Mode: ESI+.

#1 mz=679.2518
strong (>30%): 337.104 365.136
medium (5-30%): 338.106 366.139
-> Candidate ion formulas, none certain: C40H39O10+ 0.15. Elutes at 3.9 min.

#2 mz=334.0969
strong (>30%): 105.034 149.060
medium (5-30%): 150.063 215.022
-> Unknown. Elutes at 3.9 min.

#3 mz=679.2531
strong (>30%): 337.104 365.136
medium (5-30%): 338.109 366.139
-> Candidate ion formulas, none certain: C40H39O10+ 0.17. Elutes at 9.2 min.

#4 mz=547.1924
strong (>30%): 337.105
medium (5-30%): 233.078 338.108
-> Candidate ion formulas, none certain: C26H31N2O11+ 0.11. Elutes at 2.5 min.

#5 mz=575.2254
strong (>30%): 261.110 337.104 365.137
medium (5-30%): 233.076 [C11H14NaO4+] 338.106 366.138
weak (<5%): 337.043 367.148
-> Likely formula C31H36O9 ([M+Na]+, ion C31H36NaO9+). Elutes at 2.5 min.

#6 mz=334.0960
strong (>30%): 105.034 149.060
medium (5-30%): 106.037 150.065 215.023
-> No annotation. Elutes at 7.7 min.

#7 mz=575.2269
strong (>30%): 261.109 [C13H18NaO4+] 337.105 365.137
medium (5-30%): 233.079 262.112 338.106 366.140
weak (<5%): 391.088
-> Likely formula C31H36O9 ([M+Na]+, ion C31H36NaO9+). Elutes at 2.4 min.

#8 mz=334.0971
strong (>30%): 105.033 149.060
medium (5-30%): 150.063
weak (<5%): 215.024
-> Not annotated. Elutes at 3.4 min.

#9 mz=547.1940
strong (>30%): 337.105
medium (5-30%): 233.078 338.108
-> Candidate ion formulas, none certain: C26H31N2O11+ 0.10. Elutes at 4.8 min.

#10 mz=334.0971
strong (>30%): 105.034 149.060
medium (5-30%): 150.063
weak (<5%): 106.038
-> Unassigned. Elutes at 4.4 min.

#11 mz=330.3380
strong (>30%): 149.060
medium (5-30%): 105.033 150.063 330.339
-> Ion formula C20H44NO2+; adduct and structure open. Elutes at 6.8 min.

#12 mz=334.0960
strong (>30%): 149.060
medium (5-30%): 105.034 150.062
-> Candidate ion formulas, none certain: C15H17N3O4P+ 0.10. Elutes at 5.1 min.

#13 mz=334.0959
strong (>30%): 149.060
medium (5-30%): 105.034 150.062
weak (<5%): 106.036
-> Candidate ion formulas, none certain: C15H17N3O4P+ 0.11. Elutes at 2.9 min.

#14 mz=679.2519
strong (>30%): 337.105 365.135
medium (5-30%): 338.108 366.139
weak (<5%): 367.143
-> Candidate ion formulas, none certain: C40H39O10+ 0.13. Elutes at 9.8 min.

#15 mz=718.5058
strong (>30%): 184.073 [C5H15NO4P+]
medium (5-30%): 282.278 [C18H36NO+] 337.105 409.271 [C20H42O6P+] 438.286 [C24H40NO6+] 447.298 467.309 496.330 563.371 [C29H56O8P+] 621.424
-> Tentative composition C38H73NO9P+. Elutes at 9.0 min.

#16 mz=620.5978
strong (>30%): 236.237 [C16H30N+] 540.006
medium (5-30%): 237.240 254.248 [C16H32NO+] 264.268 [C18H34N+] 393.970 475.994 477.989 558.017 602.591 [C40H76NO2+ (H2O lost)]
-> Tentatively the lipid Cer 40:2;O2 (C40H77NO3, [M+H]+). Elutes at 9.9 min.

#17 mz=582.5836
strong (>30%): 256.264 [C16H34NO+] 326.343 [C21H44NO+] 564.573 [C37H74NO2+ (H2O lost)] 565.576
medium (5-30%): 238.252 [C16H32N+] 257.264 274.270 284.295 [C18H38NO+] 546.560 [C37H72NO+ (2 H2O lost)] 566.577
-> Tentatively the lipid Cer 37:0;O2 (C37H75NO3, [M+H]+). Elutes at 9.7 min.

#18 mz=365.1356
strong (>30%): 365.136 [C20H22NaO5+ (precursor)]
medium (5-30%): 105.031 [C5H6NaO+] 215.023
weak (<5%): 149.057 [C7H10NaO2+] 243.100
-> Tentative composition C20H22NaO5+. This scan alone may not settle the call. Elutes at 4.2 min.

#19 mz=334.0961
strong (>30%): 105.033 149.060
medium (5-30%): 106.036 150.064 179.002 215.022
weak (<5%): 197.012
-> Candidate ion formulas, none certain: C15H17N3O4P+ 0.10. Elutes at 7.1 min.

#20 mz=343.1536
strong (>30%): 105.034 [C7H5O+] 163.076 [C10H11O2+]
medium (5-30%): 164.076 341.266
-> Tentatively Di(propylene glycol) dibenzoate, CC(COCC(C)OC(=O)c1ccccc1)OC(=O)c1ccccc1 (C20H22O5, [M+H]+). Elutes at 7.4 min.
Ranked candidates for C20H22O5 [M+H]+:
Di(propylene glycol) dibenzoate, CC(COCC(C)OC(=O)c1ccccc1)OC(=O)c1ccccc1 0.60
2-(2-benzoyloxypropoxy)propyl benzoate, CC(COC(=O)c1ccccc1)OCC(C)OC(=O)c1ccccc1 0.11
3-(3-benzoyloxypropoxy)propyl benzoate, O=C(OCCCOCCCOC(=O)c1ccccc1)c1ccccc1 0.10
2-(1-benzoyloxypropan-2-yloxy)propyl benzoate, CC(COC(=O)c1ccccc1)OC(C)COC(=O)c1ccccc1 0.09
other 0.10

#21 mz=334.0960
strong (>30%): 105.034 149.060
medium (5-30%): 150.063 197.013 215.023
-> Candidate ion formulas, none certain: C15H17N3O4P+ 0.09. Elutes at 7.7 min.

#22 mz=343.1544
strong (>30%): 105.033 [C7H5O+] 163.075 [C10H11O2+]
medium (5-30%): 106.038 164.079 179.004
-> Tentatively Di(propylene glycol) dibenzoate, CC(COCC(C)OC(=O)c1ccccc1)OC(=O)c1ccccc1 (C20H22O5, [M+H]+). Likely class: Benzene and substituted derivatives. Elutes at 7.2 min.
Ranked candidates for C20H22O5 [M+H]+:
Di(propylene glycol) dibenzoate, CC(COCC(C)OC(=O)c1ccccc1)OC(=O)c1ccccc1 0.60
2-(2-benzoyloxypropoxy)propyl benzoate, CC(COC(=O)c1ccccc1)OCC(C)OC(=O)c1ccccc1 0.11
3-(3-benzoyloxypropoxy)propyl benzoate, O=C(OCCCOCCCOC(=O)c1ccccc1)c1ccccc1 0.10
2-(1-benzoyloxypropan-2-yloxy)propyl benzoate, CC(COC(=O)c1ccccc1)OC(C)COC(=O)c1ccccc1 0.09
other 0.10

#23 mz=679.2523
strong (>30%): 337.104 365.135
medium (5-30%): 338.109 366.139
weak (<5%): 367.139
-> Tentative composition C38H40NaO10+. Another ion of the same compound would help confirm this. Elutes at 3.4 min.

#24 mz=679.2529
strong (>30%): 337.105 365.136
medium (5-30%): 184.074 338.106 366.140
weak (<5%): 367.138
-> Likely formula C19H20O5 ([2M+Na]+, ion C38H40NaO10+). Another ion of the same compound would help confirm this. Elutes at 6.5 min.

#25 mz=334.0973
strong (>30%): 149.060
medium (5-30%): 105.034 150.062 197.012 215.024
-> Unassigned. Elutes at 7.8 min.

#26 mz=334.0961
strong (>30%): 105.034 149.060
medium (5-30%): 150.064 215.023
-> Unknown. Elutes at 5.1 min.

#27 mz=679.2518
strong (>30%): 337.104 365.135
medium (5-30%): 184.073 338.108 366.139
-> Candidate ion formulas, none certain: C40H39O10+ 0.13. Elutes at 8.2 min.

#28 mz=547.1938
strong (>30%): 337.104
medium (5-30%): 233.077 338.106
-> Candidate ion formulas, none certain: C26H31N2O11+ 0.13. Elutes at 4.1 min.

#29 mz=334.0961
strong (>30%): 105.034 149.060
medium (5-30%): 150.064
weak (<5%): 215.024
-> Unassigned. Elutes at 5.2 min.

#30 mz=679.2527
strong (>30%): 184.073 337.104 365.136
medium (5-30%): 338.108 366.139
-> Candidate ion formulas, none certain: C40H39O10+ 0.16. Elutes at 7.6 min.

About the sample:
Sample origin: Homo sapiens
MS platform: maXis
Preparation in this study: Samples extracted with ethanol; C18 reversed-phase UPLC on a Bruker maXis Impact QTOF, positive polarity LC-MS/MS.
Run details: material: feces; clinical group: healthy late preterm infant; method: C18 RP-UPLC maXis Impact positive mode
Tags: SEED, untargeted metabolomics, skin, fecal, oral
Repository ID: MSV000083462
